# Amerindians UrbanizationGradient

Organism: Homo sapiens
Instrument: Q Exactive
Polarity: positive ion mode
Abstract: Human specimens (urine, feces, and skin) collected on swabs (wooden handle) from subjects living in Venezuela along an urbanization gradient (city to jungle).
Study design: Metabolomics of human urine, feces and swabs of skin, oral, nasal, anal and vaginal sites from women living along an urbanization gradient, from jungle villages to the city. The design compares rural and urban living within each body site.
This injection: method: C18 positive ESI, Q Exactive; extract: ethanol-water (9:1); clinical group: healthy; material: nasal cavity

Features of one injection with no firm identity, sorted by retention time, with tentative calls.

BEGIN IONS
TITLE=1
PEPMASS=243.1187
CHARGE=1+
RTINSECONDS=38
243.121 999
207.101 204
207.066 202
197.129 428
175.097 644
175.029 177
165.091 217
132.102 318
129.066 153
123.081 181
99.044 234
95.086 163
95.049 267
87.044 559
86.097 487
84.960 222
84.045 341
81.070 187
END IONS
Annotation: By mass alone: 87.044 C4H7O2+, 81.070 C6H9+. No formula scored well. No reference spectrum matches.

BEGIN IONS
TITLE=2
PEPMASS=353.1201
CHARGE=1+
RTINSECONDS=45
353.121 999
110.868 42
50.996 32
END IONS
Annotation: Best ion formula, uncertain: C15H22NaO8+. This ion alone may not settle the call.

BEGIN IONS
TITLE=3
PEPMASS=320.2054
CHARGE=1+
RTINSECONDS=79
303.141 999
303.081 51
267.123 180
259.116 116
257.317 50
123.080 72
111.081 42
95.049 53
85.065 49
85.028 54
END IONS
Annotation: Best ion formula, uncertain: C15H30NO6+. This ion alone may not settle the call. Much of the strong signal is not assigned to this ion.

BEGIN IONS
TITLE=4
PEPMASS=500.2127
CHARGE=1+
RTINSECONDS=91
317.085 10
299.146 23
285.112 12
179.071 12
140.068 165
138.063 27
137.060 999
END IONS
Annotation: Tentatively COc1cc(C(CO)C(O)c2ccc(OC3OC(CO)C(O)C(O)C3O)c(OC)c2)ccc1O or a related isomer (C23H30O11, [M+NH4]+). Estimated probability 0.50.
Chance of each structure for C23H30O11 [M+NH4]+: Hovetrichoside A, COc1cc(C(CO)C(OC2OC(CO)C(O)C(O)C2O)c2ccc(O)c(OC)c2)ccc1O: 12%; COc1cc(C(CO)C(O)c2ccc(OC3OC(CO)C(O)C(O)C3O)c(OC)c2)ccc1O: 11%; something else: 77%
Peak assignments: m/z 137.060 C8H9O2+

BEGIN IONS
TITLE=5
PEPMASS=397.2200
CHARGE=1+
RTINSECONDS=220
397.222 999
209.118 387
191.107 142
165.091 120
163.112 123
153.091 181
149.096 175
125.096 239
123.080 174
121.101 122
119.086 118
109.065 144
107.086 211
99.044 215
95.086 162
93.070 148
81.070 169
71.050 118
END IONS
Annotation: Best ion formula, uncertain: C21H33O7+. This ion alone may not settle the call. Estimated probability 0.68.
Peak assignments: m/z 397.222 C21H33O7+ precursor; m/z 209.118 C12H17O3+; m/z 191.107 C12H15O2+; m/z 165.091 C10H13O2+; m/z 163.112 C11H15O+; m/z 153.091 C9H13O2+; m/z 149.096 C10H13O+; m/z 119.086 C9H11+; m/z 109.065 C7H9O+; m/z 107.086 C8H11+; m/z 99.044 C5H7O2+; m/z 95.086 C7H11+; m/z 93.070 C7H9+; m/z 81.070 C6H9+; m/z 71.050 C4H7O+

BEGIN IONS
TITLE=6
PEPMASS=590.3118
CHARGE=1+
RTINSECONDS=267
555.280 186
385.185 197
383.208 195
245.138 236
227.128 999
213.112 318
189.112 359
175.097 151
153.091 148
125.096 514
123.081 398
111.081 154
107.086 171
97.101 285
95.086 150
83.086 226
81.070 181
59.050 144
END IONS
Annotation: Ranked ion formulas (unconfirmed): C35H44NO7+ (score 0.54, explains 91%); C32H48NO7S+ (score 0.09, explains 100%). Under C35H44NO7+: peaks explained: 383.208 C20H31O7+, 245.138 C12H21O5+, 227.128 C12H19O4+, 213.112 C11H17O4+, 189.112 C9H17O4+, 175.097 C8H15O4+, 153.091 C9H13O2+, 111.081 C7H11O+, 107.086 C8H11+, 97.101 C7H13+, 95.086 C7H11+, 83.086 C6H11+, 81.070 C6H9+, 59.050 C3H7O+. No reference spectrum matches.

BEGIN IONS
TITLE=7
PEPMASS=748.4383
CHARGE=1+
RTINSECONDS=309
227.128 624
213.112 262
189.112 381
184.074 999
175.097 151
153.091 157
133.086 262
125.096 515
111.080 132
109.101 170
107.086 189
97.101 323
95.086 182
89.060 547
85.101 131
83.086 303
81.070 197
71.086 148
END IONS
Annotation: By mass alone: 133.086 C6H13O3+, 109.101 C8H13+, 107.086 C8H11+, 97.101 C7H13+, 95.086 C7H11+, 89.060 C4H9O2+, 85.101 C6H13+, 83.086 C6H11+, 81.070 C6H9+, 71.086 C5H11+. Often a marker: 133.086 (polyethylene glycol unit), 89.060 (polyethylene glycol unit); isomers are possible. Ranked ion formulas (unconfirmed): C37H67NO12P+ (score 0.34, explains 97%). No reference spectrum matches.

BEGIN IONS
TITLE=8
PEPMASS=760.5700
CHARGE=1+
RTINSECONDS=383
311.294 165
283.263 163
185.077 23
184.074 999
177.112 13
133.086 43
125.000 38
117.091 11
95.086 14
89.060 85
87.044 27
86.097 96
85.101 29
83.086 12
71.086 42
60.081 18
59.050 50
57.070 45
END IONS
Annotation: By mass alone: 89.060 C4H9O2+, 86.097 C5H12N+, 59.050 C3H7O+. No formula scored well. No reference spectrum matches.
